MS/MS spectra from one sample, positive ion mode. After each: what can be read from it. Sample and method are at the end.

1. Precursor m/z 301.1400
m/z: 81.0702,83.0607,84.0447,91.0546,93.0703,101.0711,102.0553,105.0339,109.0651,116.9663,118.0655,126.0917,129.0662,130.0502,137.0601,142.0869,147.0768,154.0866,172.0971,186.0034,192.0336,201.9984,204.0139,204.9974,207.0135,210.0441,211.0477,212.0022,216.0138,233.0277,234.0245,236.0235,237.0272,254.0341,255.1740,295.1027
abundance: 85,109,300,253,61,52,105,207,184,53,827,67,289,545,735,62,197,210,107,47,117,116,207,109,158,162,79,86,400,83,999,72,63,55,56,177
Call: Likely formula C13H20N2O6 ([M+H]+, ion C13H21N2O6+). Likely class: Carboxylic acids and derivatives. CE 30.
Peaks: 81.0702 C6H9+; 83.0607 C4H7N2+; 84.0447 C4H6NO+; 91.0546 C7H7+; 93.0703 C7H9+; 101.0711 C4H9N2O+; 102.0553 C4H8NO2+; 105.0339 C7H5O+; 109.0651 C7H9O+; 118.0655 C8H8N+; 126.0917 C7H12NO+; 129.0662 C5H9N2O2+; 130.0502 C5H8NO3+; 137.0601 C8H9O2+; 142.0869 C7H12NO2+; 147.0768 C5H11N2O3+; 154.0866 C8H12NO2+; 172.0971 C8H14NO3+; 186.0034 C6H4NO6+

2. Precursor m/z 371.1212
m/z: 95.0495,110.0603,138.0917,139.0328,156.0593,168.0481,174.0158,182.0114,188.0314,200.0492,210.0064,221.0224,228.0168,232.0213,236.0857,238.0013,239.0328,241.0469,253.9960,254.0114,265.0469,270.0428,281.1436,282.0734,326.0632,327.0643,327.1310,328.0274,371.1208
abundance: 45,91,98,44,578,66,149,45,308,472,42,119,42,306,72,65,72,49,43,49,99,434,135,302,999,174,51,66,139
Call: Ion formula probably C15H23N4O3S2+. CE 20.
Peaks: 95.0495 C6H7O+; 110.0603 C6H8NO+; 138.0917 C8H12NO+; 139.0328 C6H7N2S+; 156.0593 C6H10N3S+; 168.0481 C8H10NOS+; 174.0158 C5H8N3S2+; 188.0314 C6H10N3S2+; 232.0213 C7H10N3O2S2+; 236.0857 C11H14N3OS+; 241.0469 C10H13N2OS2+; 265.0469 C12H13N2OS2+; 281.1436 C13H21N4OS+ (C2H2O2S lost); 282.0734 C12H16N3OS2+ (C3H7NO2 lost); 326.0632 C13H16N3O3S2+ (C2H7N lost); 327.1310 C14H23N4OS2+ (CO2 lost); 371.1208 precursor

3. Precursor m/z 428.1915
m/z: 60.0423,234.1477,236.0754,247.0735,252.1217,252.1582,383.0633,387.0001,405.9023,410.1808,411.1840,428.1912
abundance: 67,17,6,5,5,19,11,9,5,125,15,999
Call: Likely formula C20H29NO9 ([M+H]+, ion C20H30NO9+). A better scan would help confirm this. CE 10.
Peaks: 410.1808 C20H28NO8+ (H2O lost); 428.1912 precursor

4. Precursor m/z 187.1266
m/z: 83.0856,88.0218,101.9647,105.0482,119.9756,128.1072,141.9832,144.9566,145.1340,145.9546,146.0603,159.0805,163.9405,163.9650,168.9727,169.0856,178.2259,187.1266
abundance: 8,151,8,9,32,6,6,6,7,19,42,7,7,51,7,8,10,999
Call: Tentatively 3-cyclohexyl-1,1-dimethylthiourea, CN(C)C(=S)NC1CCCCC1 (C9H18N2S, [M+H]+). A better scan would help confirm this. CE 10.
Ranked candidates for C9H18N2S [M+H]+: 3-cyclohexyl-1,1-dimethylthiourea, CN(C)C(=S)NC1CCCCC1: 0.69; something else: 0.31
Peaks: 83.0856 C6H11+; 88.0218 C3H6NS+ (C6H13N lost); 105.0482 C3H9N2S+ (C6H10 lost); 187.1266 precursor

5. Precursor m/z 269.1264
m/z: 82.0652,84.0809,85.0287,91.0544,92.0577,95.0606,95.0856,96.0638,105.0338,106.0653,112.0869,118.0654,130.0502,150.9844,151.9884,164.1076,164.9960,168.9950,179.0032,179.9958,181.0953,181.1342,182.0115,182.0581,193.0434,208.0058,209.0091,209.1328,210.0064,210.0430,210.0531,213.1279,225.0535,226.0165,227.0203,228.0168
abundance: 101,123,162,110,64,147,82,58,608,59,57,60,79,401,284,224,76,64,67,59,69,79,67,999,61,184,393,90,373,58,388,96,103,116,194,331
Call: Precursor loses C3H9N to 210.0531. Fragments with one fitting formula: 164.1076 C10H14NO+, 130.0502 C5H8NO3+, 118.0654 C8H8N+, 112.0869 C5H10N3+, 106.0653 C7H8N+, 95.0856 C7H11+, 95.0606 C5H7N2+, 91.0544 C7H7+, 85.0287 C4H5O2+, 84.0809 C5H10N+, 82.0652 C5H8N+. CE 30.

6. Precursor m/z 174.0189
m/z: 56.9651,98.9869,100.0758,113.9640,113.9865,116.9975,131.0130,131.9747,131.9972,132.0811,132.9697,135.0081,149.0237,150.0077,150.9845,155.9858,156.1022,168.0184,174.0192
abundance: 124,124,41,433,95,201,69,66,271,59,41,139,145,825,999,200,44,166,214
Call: Precursor loses C2H5NO2 to 98.9869. CE 10.

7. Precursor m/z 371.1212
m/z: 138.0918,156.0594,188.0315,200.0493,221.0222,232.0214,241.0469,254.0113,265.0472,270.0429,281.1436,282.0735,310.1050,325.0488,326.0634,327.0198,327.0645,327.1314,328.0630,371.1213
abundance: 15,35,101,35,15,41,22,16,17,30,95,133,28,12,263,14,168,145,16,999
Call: Ion formula probably C15H23N4O3S2+. CE 10.
Peaks: 138.0918 C8H12NO+; 156.0594 C6H10N3S+; 188.0315 C6H10N3S2+; 232.0214 C7H10N3O2S2+; 241.0469 C10H13N2OS2+; 265.0472 C12H13N2OS2+; 281.1436 C13H21N4OS+ (C2H2O2S lost); 282.0735 C12H16N3OS2+ (C3H7NO2 lost); 310.1050 C14H20N3OS2+ (CH3NO2 lost); 326.0634 C13H16N3O3S2+ (C2H7N lost); 327.1314 C14H23N4OS2+ (CO2 lost); 371.1213 precursor

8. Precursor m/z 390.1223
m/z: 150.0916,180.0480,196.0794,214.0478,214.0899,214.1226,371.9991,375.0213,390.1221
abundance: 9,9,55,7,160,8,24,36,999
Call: Precursor loses C6H8O6 to 214.0899. Candidate ion formulas, none certain: C16H24NO8S+ (70% of fragment height). Under C16H24NO8S+: main product ions: 214.1226 C14H16NO+, 214.0899 C10H16NO2S+, 196.0794 C10H14NOS+, 180.0480 C9H10NOS+, 150.0916 C9H12NO+. CE 20.

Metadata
Source given for the study: Homo sapiens
Dataset: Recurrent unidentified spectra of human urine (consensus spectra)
